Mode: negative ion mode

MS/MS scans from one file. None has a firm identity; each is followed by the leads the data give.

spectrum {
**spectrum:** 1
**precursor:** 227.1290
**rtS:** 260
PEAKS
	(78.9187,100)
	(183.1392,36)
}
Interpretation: Ion formula probably C12H19O4-. Some main peaks are unassigned, so the spectrum may be mixed.

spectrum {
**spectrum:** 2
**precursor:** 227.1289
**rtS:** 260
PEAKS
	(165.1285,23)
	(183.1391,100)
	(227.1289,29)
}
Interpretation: A weak lead: FA 12:2;O2, C12H20O4, [M-H]-. Confidence 0.56.
Peak formulas, by exact mass: m/z 165.1285 C11H17O- (loss of CH2O3) | m/z 183.1391 C11H19O2- (loss of CO2) | m/z 227.1289 C12H19O4- (precursor)

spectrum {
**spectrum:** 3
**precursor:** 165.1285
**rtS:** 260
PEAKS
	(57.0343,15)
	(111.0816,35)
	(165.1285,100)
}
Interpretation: Likely formula C11H18O ([M-H]-, ion C11H17O-). Confidence 0.95.
Peak formulas, by exact mass: m/z 57.0343 C3H5O- (loss of C8H12) | m/z 111.0816 C7H11O- (loss of C4H6) | m/z 165.1285 C11H17O- (precursor)

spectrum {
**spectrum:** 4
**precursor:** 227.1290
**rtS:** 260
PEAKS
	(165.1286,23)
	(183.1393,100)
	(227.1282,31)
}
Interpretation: A weak lead: FA 12:2;O2, C12H20O4, [M-H]-. Confidence 0.56.
Peak formulas, by exact mass: m/z 165.1286 C11H17O- (loss of CH2O3) | m/z 183.1393 C11H19O2- (loss of CO2) | m/z 227.1282 C12H19O4- (precursor)

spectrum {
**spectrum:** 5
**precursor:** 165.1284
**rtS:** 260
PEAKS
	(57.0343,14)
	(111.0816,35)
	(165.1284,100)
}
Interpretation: Likely formula C11H18O ([M-H]-, ion C11H17O-). Confidence 0.95.
Peak formulas, by exact mass: m/z 57.0343 C3H5O- (loss of C8H12) | m/z 111.0816 C7H11O- (loss of C4H6) | m/z 165.1284 C11H17O- (precursor)

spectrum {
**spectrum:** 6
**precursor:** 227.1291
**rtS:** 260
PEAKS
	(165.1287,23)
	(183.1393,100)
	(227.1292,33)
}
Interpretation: A weak lead: FA 12:2;O2, C12H20O4, [M-H]-. Confidence 0.56.
Peak formulas, by exact mass: m/z 165.1287 C11H17O- (loss of CH2O3) | m/z 183.1393 C11H19O2- (loss of CO2) | m/z 227.1292 C12H19O4- (precursor)

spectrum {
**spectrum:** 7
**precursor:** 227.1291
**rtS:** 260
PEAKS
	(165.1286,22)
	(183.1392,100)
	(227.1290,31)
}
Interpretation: A weak lead: FA 12:2;O2, C12H20O4, [M-H]-. Confidence 0.56.
Peak formulas, by exact mass: m/z 165.1286 C11H17O- (loss of CH2O3) | m/z 183.1392 C11H19O2- (loss of CO2) | m/z 227.1290 C12H19O4- (precursor)

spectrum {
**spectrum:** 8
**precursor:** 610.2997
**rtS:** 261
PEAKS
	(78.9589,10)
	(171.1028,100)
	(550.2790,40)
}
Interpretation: Ion formula probably C27H49NO12P-. Likely class: Glycerophospholipids. Confidence 0.84.
Peak formulas, by exact mass: m/z 78.9589 O3P- | m/z 171.1028 C9H15O3- | m/z 550.2790 C25H45NO10P- (loss of C2H4O2)

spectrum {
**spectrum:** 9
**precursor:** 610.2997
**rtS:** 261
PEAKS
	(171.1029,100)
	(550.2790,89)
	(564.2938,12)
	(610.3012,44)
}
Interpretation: Ion formula probably C27H49NO12P-. Likely class: Glycerophospholipids. Confidence 0.84.
Peak formulas, by exact mass: m/z 171.1029 C9H15O3- | m/z 550.2790 C25H45NO10P- (loss of C2H4O2) | m/z 564.2938 C26H47NO10P- (loss of CH2O2) | m/z 610.3012 C27H49NO12P- (precursor)

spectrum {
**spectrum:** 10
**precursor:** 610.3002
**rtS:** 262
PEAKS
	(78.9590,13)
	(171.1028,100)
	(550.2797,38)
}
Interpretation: Ion formula probably C27H49NO12P-. Likely class: Glycerophospholipids. Confidence 0.84.
Peak formulas, by exact mass: m/z 78.9590 O3P- | m/z 171.1028 C9H15O3- | m/z 550.2797 C25H45NO10P- (loss of C2H4O2)

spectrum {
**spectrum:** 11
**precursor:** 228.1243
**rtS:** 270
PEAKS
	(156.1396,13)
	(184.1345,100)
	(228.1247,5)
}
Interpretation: Likely formula C11H19NO4 ([M-H]-, ion C11H18NO4-). Likely class: Carboxylic acids and derivatives. Confidence 0.98.
Peak formulas, by exact mass: m/z 156.1396 C9H18NO- (loss of C2O3) | m/z 184.1345 C10H18NO2- (loss of CO2) | m/z 228.1247 C11H18NO4- (precursor)

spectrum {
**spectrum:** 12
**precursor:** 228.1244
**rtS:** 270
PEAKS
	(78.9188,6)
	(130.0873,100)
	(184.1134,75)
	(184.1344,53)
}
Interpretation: Likely formula C11H19NO4 ([M-H]-, ion C11H18NO4-). Likely class: Carboxylic acids and derivatives. Confidence 0.73.
Peak formulas, by exact mass: m/z 130.0873 C6H12NO2- (loss of C5H6O2) | m/z 184.1344 C10H18NO2- (loss of CO2)

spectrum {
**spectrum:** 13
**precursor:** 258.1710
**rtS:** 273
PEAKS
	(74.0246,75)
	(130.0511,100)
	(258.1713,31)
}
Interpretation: Likely formula C13H25NO4 ([M-H]-, ion C13H24NO4-). Likely class: Carboxylic acids and derivatives. Confidence 0.99.
Peak formulas, by exact mass: m/z 74.0246 C2H4NO2- (loss of C11H20O2) | m/z 130.0511 C5H8NO3- (loss of C8H16O) | m/z 258.1713 C13H24NO4- (precursor)

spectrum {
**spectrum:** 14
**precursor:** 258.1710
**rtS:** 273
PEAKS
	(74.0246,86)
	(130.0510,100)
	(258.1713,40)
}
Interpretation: Likely formula C13H25NO4 ([M-H]-, ion C13H24NO4-). Likely class: Carboxylic acids and derivatives. Confidence 0.99.
Peak formulas, by exact mass: m/z 74.0246 C2H4NO2- (loss of C11H20O2) | m/z 130.0510 C5H8NO3- (loss of C8H16O) | m/z 258.1713 C13H24NO4- (precursor)

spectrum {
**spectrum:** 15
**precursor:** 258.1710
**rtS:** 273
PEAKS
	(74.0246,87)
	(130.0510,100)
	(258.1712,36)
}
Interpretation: Likely formula C13H25NO4 ([M-H]-, ion C13H24NO4-). Likely class: Carboxylic acids and derivatives. Confidence 0.99.
Peak formulas, by exact mass: m/z 74.0246 C2H4NO2- (loss of C11H20O2) | m/z 130.0510 C5H8NO3- (loss of C8H16O) | m/z 258.1712 C13H24NO4- (precursor)

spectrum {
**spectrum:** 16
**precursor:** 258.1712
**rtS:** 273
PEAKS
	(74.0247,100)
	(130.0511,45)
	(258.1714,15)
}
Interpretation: Likely formula C13H25NO4 ([M-H]-, ion C13H24NO4-). Likely class: Carboxylic acids and derivatives. Confidence 0.99.
Peak formulas, by exact mass: m/z 74.0247 C2H4NO2- (loss of C11H20O2) | m/z 130.0511 C5H8NO3- (loss of C8H16O) | m/z 258.1714 C13H24NO4- (precursor)
Chance of each structure for C13H25NO4 [M-H]-: 11% 3-hydroxyundecanoyl glycine, CCCCCCCCC(O)CC(=O)NCC(=O)O (in silico) | 89% something else

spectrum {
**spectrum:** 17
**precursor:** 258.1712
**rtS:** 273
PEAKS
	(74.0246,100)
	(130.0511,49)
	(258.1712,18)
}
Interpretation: Likely formula C13H25NO4 ([M-H]-, ion C13H24NO4-). Likely class: Carboxylic acids and derivatives. Confidence 0.99.
Peak formulas, by exact mass: m/z 74.0246 C2H4NO2- (loss of C11H20O2) | m/z 130.0511 C5H8NO3- (loss of C8H16O) | m/z 258.1712 C13H24NO4- (precursor)
Chance of each structure for C13H25NO4 [M-H]-: 11% 3-hydroxyundecanoyl glycine, CCCCCCCCC(O)CC(=O)NCC(=O)O (in silico) | 89% something else

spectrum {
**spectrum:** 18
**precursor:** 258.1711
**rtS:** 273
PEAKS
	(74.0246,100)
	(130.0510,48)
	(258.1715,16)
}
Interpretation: Likely formula C13H25NO4 ([M-H]-, ion C13H24NO4-). Likely class: Carboxylic acids and derivatives. Confidence 0.99.
Peak formulas, by exact mass: m/z 74.0246 C2H4NO2- (loss of C11H20O2) | m/z 130.0510 C5H8NO3- (loss of C8H16O) | m/z 258.1715 C13H24NO4- (precursor)
Chance of each structure for C13H25NO4 [M-H]-: 11% 3-hydroxyundecanoyl glycine, CCCCCCCCC(O)CC(=O)NCC(=O)O (in silico) | 89% something else

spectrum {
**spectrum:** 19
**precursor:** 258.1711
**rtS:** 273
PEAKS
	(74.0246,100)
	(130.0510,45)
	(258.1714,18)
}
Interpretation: Likely formula C13H25NO4 ([M-H]-, ion C13H24NO4-). Likely class: Carboxylic acids and derivatives. Confidence 0.99.
Peak formulas, by exact mass: m/z 74.0246 C2H4NO2- (loss of C11H20O2) | m/z 130.0510 C5H8NO3- (loss of C8H16O) | m/z 258.1714 C13H24NO4- (precursor)
Chance of each structure for C13H25NO4 [M-H]-: 11% 3-hydroxyundecanoyl glycine, CCCCCCCCC(O)CC(=O)NCC(=O)O (in silico) | 89% something else

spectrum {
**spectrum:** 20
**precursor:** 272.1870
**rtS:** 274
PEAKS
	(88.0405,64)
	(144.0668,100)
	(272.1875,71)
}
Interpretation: Likely formula C14H27NO4 ([M-H]-, ion C14H26NO4-). Confidence 0.88.
Peak formulas, by exact mass: m/z 88.0405 C3H6NO2- (loss of C11H20O2) | m/z 144.0668 C6H10NO3- (loss of C8H16O) | m/z 272.1875 C14H26NO4- (precursor)

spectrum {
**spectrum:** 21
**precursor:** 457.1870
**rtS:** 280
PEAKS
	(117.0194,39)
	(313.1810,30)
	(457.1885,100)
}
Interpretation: Likely formula C25H30O8 ([M-H]-, ion C25H29O8-). A better scan would help confirm this. Confidence 0.89.
Peak formulas, by exact mass: m/z 117.0194 C4H5O4- | m/z 313.1810 C20H25O3- (loss of C5H4O5) | m/z 457.1885 C25H29O8- (precursor)

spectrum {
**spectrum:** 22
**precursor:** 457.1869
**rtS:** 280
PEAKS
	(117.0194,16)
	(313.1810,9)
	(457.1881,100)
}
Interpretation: Likely formula C25H30O8 ([M-H]-, ion C25H29O8-). A better scan would help confirm this. Confidence 0.89.
Peak formulas, by exact mass: m/z 117.0194 C4H5O4- | m/z 313.1810 C20H25O3- (loss of C5H4O5) | m/z 457.1881 C25H29O8- (precursor)
